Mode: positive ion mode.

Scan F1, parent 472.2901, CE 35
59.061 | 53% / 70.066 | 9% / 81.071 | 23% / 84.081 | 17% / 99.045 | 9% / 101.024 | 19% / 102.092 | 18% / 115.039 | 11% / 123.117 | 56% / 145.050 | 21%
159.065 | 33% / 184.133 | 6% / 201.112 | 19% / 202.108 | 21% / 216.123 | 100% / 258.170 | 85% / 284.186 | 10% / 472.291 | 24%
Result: Ion formula probably C24H42NO8+. The call may need more than this one scan. (p = 0.57). RT 111 s.

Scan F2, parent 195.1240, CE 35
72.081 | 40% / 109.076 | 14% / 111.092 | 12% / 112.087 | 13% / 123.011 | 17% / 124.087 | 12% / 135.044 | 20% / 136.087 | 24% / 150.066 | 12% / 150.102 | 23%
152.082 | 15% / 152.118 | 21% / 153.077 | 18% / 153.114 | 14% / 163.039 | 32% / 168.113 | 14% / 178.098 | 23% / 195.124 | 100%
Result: Neutral losses: NH3 to 178.098, C3H6 to 153.077, HNCO to 152.118, CH3NO to 150.102. Ion formula probably C9H15N4O+. (p = 0.77) The spectrum may be mixed. RT 39 s.

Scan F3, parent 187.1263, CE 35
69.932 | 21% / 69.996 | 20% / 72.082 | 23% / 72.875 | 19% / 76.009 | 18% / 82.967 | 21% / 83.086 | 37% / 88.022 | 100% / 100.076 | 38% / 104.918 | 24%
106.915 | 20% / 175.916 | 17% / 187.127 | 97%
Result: Low-mass fragments fit 83.086 C6H11+. RT 58 s.

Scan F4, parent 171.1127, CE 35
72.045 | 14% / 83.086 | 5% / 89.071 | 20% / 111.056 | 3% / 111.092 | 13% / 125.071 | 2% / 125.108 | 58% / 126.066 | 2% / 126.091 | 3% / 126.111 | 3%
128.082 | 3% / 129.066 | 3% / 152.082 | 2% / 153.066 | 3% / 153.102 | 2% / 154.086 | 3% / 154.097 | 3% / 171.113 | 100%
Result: Neutral losses: CH2O2 to 125.108. Likely formula C8H14N2O2 ([M+H]+, ion C8H15N2O2+). (p = 0.80) The spectrum may be mixed. RT 51 s.

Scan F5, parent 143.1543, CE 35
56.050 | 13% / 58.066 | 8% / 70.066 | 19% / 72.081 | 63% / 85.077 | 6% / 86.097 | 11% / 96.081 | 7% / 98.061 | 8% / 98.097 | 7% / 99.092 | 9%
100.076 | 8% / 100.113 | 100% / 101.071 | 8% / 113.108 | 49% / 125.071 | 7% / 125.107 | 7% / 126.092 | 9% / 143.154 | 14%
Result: The ion is C8H19N2+. A better scan would help confirm this. (p = 0.90) The spectrum may be mixed. RT 34 s.

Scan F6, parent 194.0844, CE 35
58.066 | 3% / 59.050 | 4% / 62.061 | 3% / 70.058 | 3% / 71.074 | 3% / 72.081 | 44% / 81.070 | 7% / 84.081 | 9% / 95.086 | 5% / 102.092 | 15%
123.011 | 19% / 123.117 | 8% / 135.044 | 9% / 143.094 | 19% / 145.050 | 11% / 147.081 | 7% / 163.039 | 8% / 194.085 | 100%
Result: Likely formula C7H17NO4S ([M+H-H2O]+, ion C7H16NO3S+). A better scan would help confirm this. (p = 0.71). RT 108 s.
Ranked candidates for C7H17NO4S [M+H-H2O]+: 3-[2-hydroxypropyl(methyl)amino]propane-1-sulfonic acid, CC(O)CN(C)CCCS(=O)(=O)O 32%; not listed 68%

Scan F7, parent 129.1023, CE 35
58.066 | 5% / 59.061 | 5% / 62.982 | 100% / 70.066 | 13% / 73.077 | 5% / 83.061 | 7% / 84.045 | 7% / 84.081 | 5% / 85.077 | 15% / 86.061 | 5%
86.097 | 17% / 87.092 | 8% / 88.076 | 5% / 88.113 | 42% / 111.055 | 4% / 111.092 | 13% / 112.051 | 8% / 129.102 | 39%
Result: Main product ions: 111.092 C6H11N2+, 86.097 C5H12N+, 85.077 C4H9N2+, 70.066 C4H8N+. Likely formula C6H12N2O ([M+H]+, ion C6H13N2O+). The spectrum may be mixed. RT 41 s.

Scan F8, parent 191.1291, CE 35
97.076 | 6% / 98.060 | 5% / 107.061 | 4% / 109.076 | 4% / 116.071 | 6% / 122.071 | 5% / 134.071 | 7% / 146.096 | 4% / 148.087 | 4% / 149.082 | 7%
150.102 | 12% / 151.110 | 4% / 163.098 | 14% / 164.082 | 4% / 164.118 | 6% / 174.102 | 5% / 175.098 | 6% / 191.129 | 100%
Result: Neutral losses: NH3 to 174.102, HCN to 164.118, C2H4 to 163.098, C3H6 to 149.082. Assigned ions: 163.098 C8H11N4+, 150.102 C8H12N3+, 149.082 C7H9N4+. Ion formula probably C10H15N4+. (p = 0.81). RT 35 s.

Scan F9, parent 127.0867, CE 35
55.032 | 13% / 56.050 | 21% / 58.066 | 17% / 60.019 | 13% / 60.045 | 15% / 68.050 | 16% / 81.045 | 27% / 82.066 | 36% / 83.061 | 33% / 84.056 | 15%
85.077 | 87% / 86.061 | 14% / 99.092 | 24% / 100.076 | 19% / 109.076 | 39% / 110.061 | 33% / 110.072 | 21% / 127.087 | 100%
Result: Neutral losses: NH3 to 110.061, H2O to 109.076, C2H2O to 85.077, CH3NO to 82.066. Low-mass fragments fit 110.061 C6H8NO+, 109.076 C6H9N2+, 85.077 C4H9N2+, 83.061 C4H7N2+, 82.066 C5H8N+. The spectrum may be mixed. RT 57 s.

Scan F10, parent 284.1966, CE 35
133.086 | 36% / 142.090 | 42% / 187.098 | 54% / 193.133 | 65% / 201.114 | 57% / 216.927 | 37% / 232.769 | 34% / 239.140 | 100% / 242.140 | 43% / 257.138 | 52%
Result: Neutral losses: C2H7N to 239.140, C3H9NO2 to 193.133. Ion formula probably C14H26N3O3+. A better scan would help confirm this. RT 36 s.

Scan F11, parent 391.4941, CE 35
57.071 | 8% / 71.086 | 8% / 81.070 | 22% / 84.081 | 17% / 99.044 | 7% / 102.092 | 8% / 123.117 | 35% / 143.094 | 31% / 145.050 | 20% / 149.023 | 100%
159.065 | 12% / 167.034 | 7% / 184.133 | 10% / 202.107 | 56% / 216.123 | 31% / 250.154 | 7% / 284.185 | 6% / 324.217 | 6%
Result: Low-mass fragments fit 123.117 C9H15+, 102.092 C5H12NO+, 84.081 C5H10N+, 81.070 C6H9+, 71.086 C5H11+. The spectrum may be mixed. RT 94 s.

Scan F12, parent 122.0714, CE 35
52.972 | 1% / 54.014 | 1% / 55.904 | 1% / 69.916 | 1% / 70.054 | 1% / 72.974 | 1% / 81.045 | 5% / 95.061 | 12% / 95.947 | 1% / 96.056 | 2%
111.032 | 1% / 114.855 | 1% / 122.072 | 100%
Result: Neutral losses: HCN to 95.061. The ion is C6H8N3+. A better scan would help confirm this. (p = 0.97). RT 34 s.

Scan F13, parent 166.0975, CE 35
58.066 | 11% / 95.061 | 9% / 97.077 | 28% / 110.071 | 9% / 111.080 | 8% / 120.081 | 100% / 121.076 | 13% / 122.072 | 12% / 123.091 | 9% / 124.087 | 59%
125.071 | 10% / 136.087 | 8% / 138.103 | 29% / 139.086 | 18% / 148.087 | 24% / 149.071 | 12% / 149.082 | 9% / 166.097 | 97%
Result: Neutral losses: C2H2O to 124.087. Ion formula probably C8H12N3O+. (p = 0.65) The spectrum may be mixed. RT 35 s.

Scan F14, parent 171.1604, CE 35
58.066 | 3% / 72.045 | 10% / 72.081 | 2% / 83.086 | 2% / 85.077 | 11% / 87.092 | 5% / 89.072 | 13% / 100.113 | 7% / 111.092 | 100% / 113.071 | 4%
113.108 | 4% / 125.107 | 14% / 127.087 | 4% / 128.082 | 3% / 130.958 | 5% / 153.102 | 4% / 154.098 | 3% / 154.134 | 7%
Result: Likely formula C8H18N4 ([M+H]+, ion C8H19N4+). (p = 0.73) The spectrum may be mixed. RT 34 s.

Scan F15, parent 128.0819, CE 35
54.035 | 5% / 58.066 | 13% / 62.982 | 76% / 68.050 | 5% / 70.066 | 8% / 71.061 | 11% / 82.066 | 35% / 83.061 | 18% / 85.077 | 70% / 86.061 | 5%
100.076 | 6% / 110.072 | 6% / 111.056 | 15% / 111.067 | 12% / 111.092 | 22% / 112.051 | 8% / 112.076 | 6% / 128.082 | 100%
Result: Neutral losses: NH3 to 111.056, HNCO to 85.077, CH3NO to 83.061. Assigned ions: 111.056 C5H7N2O+, 85.077 C4H9N2+, 83.061 C4H7N2+, 58.066 C3H8N+. The ion is C5H10N3O+. RT 42 s.

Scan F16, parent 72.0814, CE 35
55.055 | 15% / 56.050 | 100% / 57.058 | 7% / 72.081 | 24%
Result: Neutral losses: NH3 to 55.055. Likely formula C4H9N ([M+H]+, ion C4H10N+). (p = 0.87). RT 45 s.
Ranked candidates for C4H9N [M+H]+: Pyrrolidine, C1CCNC1 43%; 3-Buten-1-amine, C=CCCN 8%; cyclopropyl(methanidyl)azanium, [CH2-][NH2+]C1CC1 3%; not listed 46%

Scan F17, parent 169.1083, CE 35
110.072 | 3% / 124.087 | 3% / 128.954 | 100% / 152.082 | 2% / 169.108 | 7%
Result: Likely formula C7H12N4O ([M+H]+, ion C7H13N4O+). Some main peaks are unassigned, so the spectrum may be mixed. The spectrum may be mixed. RT 41 s.

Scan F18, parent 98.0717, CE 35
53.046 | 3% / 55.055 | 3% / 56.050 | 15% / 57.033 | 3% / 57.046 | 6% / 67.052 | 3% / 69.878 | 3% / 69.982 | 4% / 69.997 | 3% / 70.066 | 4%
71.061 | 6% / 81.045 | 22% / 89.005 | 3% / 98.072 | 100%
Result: Neutral losses: NH3 to 81.045, HCN to 71.061. Likely formula C4H7N3 ([M+H]+, ion C4H8N3+). (p = 0.81). RT 53 s.

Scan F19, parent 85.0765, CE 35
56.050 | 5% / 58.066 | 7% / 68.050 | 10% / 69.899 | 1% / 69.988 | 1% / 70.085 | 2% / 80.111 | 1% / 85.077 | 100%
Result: Neutral losses: NH3 to 68.050, HCN to 58.066. Likely formula C4H8N2 ([M+H]+, ion C4H9N2+). (p = 0.82). RT 37 s.

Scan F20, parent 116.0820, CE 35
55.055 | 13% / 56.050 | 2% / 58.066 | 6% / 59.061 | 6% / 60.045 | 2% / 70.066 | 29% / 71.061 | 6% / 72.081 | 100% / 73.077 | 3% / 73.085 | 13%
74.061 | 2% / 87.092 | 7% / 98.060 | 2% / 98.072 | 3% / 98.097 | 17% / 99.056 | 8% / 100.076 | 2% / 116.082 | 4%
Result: Ion formula probably C4H10N3O+. The spectrum may be mixed. RT 41 s.

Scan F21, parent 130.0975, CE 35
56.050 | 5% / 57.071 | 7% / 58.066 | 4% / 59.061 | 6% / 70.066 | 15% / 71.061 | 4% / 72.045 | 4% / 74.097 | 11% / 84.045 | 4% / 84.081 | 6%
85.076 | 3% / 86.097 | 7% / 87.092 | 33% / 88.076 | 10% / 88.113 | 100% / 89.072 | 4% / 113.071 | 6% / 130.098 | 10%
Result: Neutral losses: HNCO to 87.092. Ion formula probably C5H12N3O+. This ion alone may not settle the call. The spectrum may be mixed. RT 40 s.

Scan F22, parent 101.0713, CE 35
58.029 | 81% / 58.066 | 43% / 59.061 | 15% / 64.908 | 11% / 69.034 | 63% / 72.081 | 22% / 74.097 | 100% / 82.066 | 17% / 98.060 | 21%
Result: Neutral losses: HNCO to 58.066. Fragment formulas: 58.066 C3H8N+, 58.029 C2H4NO+. Ion formula probably C4H9N2O+. The spectrum may be mixed. RT 43 s.

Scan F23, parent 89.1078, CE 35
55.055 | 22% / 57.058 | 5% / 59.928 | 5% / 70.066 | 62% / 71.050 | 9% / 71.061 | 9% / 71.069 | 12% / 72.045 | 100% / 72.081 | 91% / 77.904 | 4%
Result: Neutral losses: NH3 to 72.081. Low-mass fragments fit 72.081 C4H10N+. The spectrum may be mixed. RT 50 s.

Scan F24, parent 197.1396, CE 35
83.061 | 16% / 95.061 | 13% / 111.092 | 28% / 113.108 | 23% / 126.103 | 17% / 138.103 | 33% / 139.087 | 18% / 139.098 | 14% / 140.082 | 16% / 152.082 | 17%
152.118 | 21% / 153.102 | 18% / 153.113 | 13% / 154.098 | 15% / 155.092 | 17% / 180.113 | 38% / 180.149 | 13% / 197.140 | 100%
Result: Neutral losses: NH3 to 180.113, C3H6 to 155.092, CH3NO to 152.118, C2H7N to 152.082. Ion formula probably C9H17N4O+. (p = 0.83) The spectrum may be mixed. RT 34 s.

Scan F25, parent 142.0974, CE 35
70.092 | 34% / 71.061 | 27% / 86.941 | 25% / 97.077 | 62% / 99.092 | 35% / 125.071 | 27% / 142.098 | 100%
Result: Neutral losses: NH3 to 125.071, HNCO to 99.092, CH3NO to 97.077. Main product ions: 125.071 C6H9N2O+, 99.092 C5H11N2+, 97.077 C5H9N2+, 71.061 C3H7N2+. Likely formula C6H11N3O ([M+H]+, ion C6H12N3O+). (p = 0.84). RT 84 s.

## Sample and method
Organism or sample type: Bacteroides fragilis
Acquired on: Thermo Q-Exactive HF
This injection: material: microbial cells; method: HILIC-HRMS; treatment: 13C-labelled inulin tracer; strain: ATCC 25285; time: 24 h; sample source: Bacteroides fragilis cells
Title: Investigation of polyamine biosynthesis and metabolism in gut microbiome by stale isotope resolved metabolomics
